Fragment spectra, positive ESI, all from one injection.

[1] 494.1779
{93.070; 15 [C7H9+] | 144.040; 73 | 171.115; 15 | 183.081; 19 | 185.132; 21 [C14H17+] | 201.126; 12 [C12H18NaO+] | 238.096; 23 [C14H15NaO2+•] | 311.122; 38 | 311.141; 16 [C21H20NaO+] | 349.233; 21 | 371.145; 100 [C19H24NaO6+] | 371.248; 5 | 371.685; 6 | 447.492; 9}
Call: [M+Na]+ of C25H29NO8; best candidate, uncertain: CC(=O)OCC1(C)CCCC2(COC(C)=O)C3=C(CC(OC(=O)c4cccnc4)C12)C(=O)OC3. This ion alone may not settle the call. Estimated probability 0.59. Retention 8.7 min.

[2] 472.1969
{106.028; 4 [C6H4NO+] | 124.039; 100 [C6H6NO2+] | 185.132; 5 [C14H17+] | 187.075; 5 [C12H11O2+] | 217.121; 4 [C14H17O2+] | 229.121; 16 [C15H17O2+] | 247.133; 8 [C15H19O3+] | 472.197; 38 [precursor]}
Call: [M+H]+ of C25H29NO8; best candidate, uncertain: CC(=O)OCC1(C)CCCC2(COC(C)=O)C3=C(CC(OC(=O)c4cccnc4)C12)C(=O)OC3. Estimated probability 0.64. Retention 8.7 min.
Structure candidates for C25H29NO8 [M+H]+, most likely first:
0.64 CC(=O)OCC1(C)CCCC2(COC(C)=O)C3=C(CC(OC(=O)c4cccnc4)C12)C(=O)OC3
0.36 not listed

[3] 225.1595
{43.053; 17 [C3H7+] | 56.050; 13 [C3H6N+] | 68.049; 30 [C4H6N+] | 96.080; 16 [C6H10N+] | 108.067; 25 [C6H8N2+•] | 109.076; 39 [C6H9N2+] | 123.056; 16 | 136.062; 13 | 137.071; 100 [C7H9N2O+ (loss of C5H12O)] | 149.071; 46 | 150.078; 18 [C8H10N2O+•] | 151.086; 19 [C8H11N2O+ (loss of C4H10O)] | 165.102; 18 [C9H13N2O+ (loss of C3H8O)] | 193.133; 17 [C11H17N2O+ (loss of CH4O)]}
Call: C12H21N2O2+; most likely C12H20N2O2 as [M+H]+. No structure assigned. Estimated probability 0.81. Retention 8.9 min.
Structure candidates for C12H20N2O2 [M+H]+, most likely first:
0.50 Aspergillic acid, CCC(C)c1cnc(CC(C)C)c(=O)n1O
0.09 3,6-di(butan-2-yl)-1-hydroxypyrazin-2-one, CCC(C)c1ncc(C(C)CC)n(O)c1=O
0.41 not listed

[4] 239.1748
{111.115; 5 | 124.077; 6 | 133.102; 2 [C10H13+] | 137.069; 5 | 141.102; 4 [C7H13N2O+ (loss of C6H10O)] | 151.083; 4 | 165.103; 2 | 166.110; 12 [C9H14N2O+•] | 167.117; 4 [C9H15N2O+ (loss of C4H8O)] | 180.125; 10 [C10H16N2O+•] | 207.150; 10 [C12H19N2O+ (loss of CH4O)] | 208.156; 4 [C12H20N2O+•] | 209.164; 16 [C12H21N2O+ (loss of CH2O)] | 239.175; 100 [precursor]}
Call: Tentative composition C13H23N2O2+. Estimated probability 0.79. Retention 8.9 min.

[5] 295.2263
{43.054; 23 [C3H7+] | 81.070; 20 [C6H9+] | 99.044; 16 [C5H7O2+] | 105.070; 18 [C8H9+] | 109.101; 34 [C8H13+] | 119.084; 51 [C9H11+] | 125.096; 41 [C8H13O+] | 135.117; 20 [C10H15+] | 137.095; 37 [C9H13O+] | 161.096; 26 [C11H13O+] | 165.127; 23 [C11H17O+] | 259.204; 23 [C18H27O+ (loss of 2 H2O)] | 277.216; 100 [C18H29O2+ (loss of H2O)] | 295.228; 62 [precursor]}
Call: C18H31O3+; most likely C18H30O3 as [M+H]+. No structure assigned. Estimated probability 0.84. Retention 9.0 min.

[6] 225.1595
{68.049; 32 [C4H6N+] | 94.065; 13 [C6H8N+] | 95.060; 19 [C5H7N2+] | 95.071; 11 | 96.082; 13 | 109.075; 37 [C6H9N2+] | 136.061; 12 | 137.071; 100 [C7H9N2O+ (loss of C5H12O)] | 149.071; 17 | 151.087; 25 [C8H11N2O+ (loss of C4H10O)] | 164.095; 26 [C9H12N2O+•] | 165.102; 12 [C9H13N2O+ (loss of C3H8O)] | 179.118; 26 [C10H15N2O+ (loss of C2H6O)] | 193.134; 18 [C11H17N2O+ (loss of CH4O)]}
Call: C12H21N2O2+; most likely C12H20N2O2 as [M+H]+. No structure assigned. Estimated probability 0.81. Retention 9.0 min.
Structure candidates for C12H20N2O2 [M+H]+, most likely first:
0.50 Aspergillic acid, CCC(C)c1cnc(CC(C)C)c(=O)n1O
0.09 3,6-di(butan-2-yl)-1-hydroxypyrazin-2-one, CCC(C)c1ncc(C(C)CC)n(O)c1=O
0.41 not listed

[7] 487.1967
{95.085; 7 [C7H11+] | 105.069; 5 [C8H9+] | 121.028; 100 [C7H5O2+] | 129.070; 7 [C10H9+] | 143.086; 8 [C11H11+] | 173.060; 16 [C11H9O2+] | 183.116; 8 [C14H15+] | 185.133; 28 [C14H17+] | 187.076; 18 [C12H11O2+] | 201.092; 16 [C13H13O2+] | 217.122; 7 [C14H17O2+] | 229.123; 91 [C15H17O2+] | 247.133; 30 [C15H19O3+] | 289.144; 9 [C17H21O4+]}
Call: Tentatively Astellolide B, CC(=O)OCC1(C)CCCC2(COC(C)=O)C3=C(CC(OC(=O)c4ccc(O)cc4)C12)C(=O)OC3 or a related isomer (C26H30O9, [M+H]+). Estimated probability 0.51. Retention 9.0 min.
Structure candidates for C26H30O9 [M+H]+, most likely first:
0.22 Astellolide B, CC(=O)OCC1(C)CCCC2(COC(C)=O)C3=C(CC(OC(=O)c4ccc(O)cc4)C12)C(=O)OC3
0.78 not listed

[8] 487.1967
{65.038; 11 [C5H5+] | 93.033; 10 [C6H5O+] | 95.085; 9 [C7H11+] | 105.070; 8 [C8H9+] | 121.028; 100 [C7H5O2+] | 129.070; 11 [C10H9+] | 143.086; 24 [C11H11+] | 145.102; 7 [C11H13+] | 157.100; 13 [C12H13+] | 173.059; 7 [C11H9O2+] | 183.117; 8 [C14H15+] | 185.133; 11 [C14H17+] | 187.075; 7 [C12H11O2+] | 247.134; 8 [C15H19O3+]}
Call: Tentatively Astellolide B, CC(=O)OCC1(C)CCCC2(COC(C)=O)C3=C(CC(OC(=O)c4ccc(O)cc4)C12)C(=O)OC3 or a related isomer (C26H30O9, [M+H]+). Estimated probability 0.51. Retention 9.0 min.
Structure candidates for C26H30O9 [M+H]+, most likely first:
0.22 Astellolide B, CC(=O)OCC1(C)CCCC2(COC(C)=O)C3=C(CC(OC(=O)c4ccc(O)cc4)C12)C(=O)OC3
0.78 not listed

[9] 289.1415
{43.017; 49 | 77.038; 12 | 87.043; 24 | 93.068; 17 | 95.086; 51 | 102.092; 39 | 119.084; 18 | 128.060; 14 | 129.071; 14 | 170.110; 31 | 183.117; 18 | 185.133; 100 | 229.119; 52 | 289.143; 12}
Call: Tentative composition C17H21O4+. Possibly formed in the source. Retention 9.0 min.

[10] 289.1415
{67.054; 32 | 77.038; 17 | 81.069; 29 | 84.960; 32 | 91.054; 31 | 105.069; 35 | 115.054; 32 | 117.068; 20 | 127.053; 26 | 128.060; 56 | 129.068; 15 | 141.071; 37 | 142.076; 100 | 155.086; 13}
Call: Tentative composition C17H21O4+. Possibly formed in the source. Retention 9.0 min.

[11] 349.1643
{79.054; 46 [C6H7+] | 81.069; 32 [C6H9+] | 91.055; 28 [C7H7+] | 105.069; 42 [C8H9+] | 117.070; 40 [C9H9+] | 128.061; 82 [C10H8+•] | 129.069; 88 [C10H9+] | 131.084; 47 | 141.072; 37 | 142.078; 53 [C11H10+•] | 143.085; 100 [C11H11+] | 145.102; 31 | 157.100; 44 [C12H13+] | 185.132; 28 [C14H17+]}
Call: Tentative composition C19H25O6+. Estimated probability 0.78. Retention 9.0 min.

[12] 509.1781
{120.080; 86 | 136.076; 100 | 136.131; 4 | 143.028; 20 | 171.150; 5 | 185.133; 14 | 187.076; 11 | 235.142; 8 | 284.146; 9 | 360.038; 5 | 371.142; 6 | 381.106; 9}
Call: Low-mass fragments fit 136.076 C8H10NO+, 120.080 C8H10N+. Possible markers: 136.076 (tyrosine immonium), 120.080 (phenylalanine immonium). No confident formula. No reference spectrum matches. Retention 9.0 min.

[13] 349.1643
{95.085; 22 [C7H11+] | 105.069; 44 [C8H9+] | 107.085; 18 [C8H11+] | 129.068; 24 | 131.084; 22 [C10H11+] | 139.040; 24 [C7H7O3+] | 143.086; 56 [C11H11+] | 157.101; 26 [C12H13+] | 173.061; 38 | 173.095; 19 [C12H13O+] | 185.132; 58 [C14H17+] | 187.076; 38 [C12H11O2+] | 211.112; 23 [C15H15O+] | 229.122; 100 [C15H17O2+]}
Call: C19H25O6+; most likely C19H24O6 as [M+H]+. No structure assigned. Estimated probability 0.79. Retention 9.1 min.

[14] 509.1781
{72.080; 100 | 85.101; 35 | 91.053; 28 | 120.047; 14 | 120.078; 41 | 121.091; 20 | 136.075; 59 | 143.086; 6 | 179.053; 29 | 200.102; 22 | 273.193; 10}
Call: The ion is C26H30NaO9+. This ion alone may not settle the call. Much of the strong signal is not assigned to this ion. Retention 9.1 min.

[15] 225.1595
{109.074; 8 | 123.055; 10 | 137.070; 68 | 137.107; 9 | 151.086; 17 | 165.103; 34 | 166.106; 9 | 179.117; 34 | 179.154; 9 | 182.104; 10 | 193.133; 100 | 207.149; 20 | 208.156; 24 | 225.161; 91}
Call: Precursor loses H2O to 207.149, CH4O to 193.133, C2H6O to 179.117. Low-mass fragments fit 137.107 C8H13N2+, 123.055 C6H7N2O+. No confident formula. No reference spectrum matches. Retention 9.1 min.

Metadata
Organism or sample type: Aspergillus section Flavi
MS platform: Agilent Quadrupole Time-of-Flight LC/MS
Extract: isopropanol:ethyl acetate (1:3) with 1% formic acid
Time: 7 days
Material: agar culture plugs
Medium: Czapek yeast agar (CYA)
Dataset: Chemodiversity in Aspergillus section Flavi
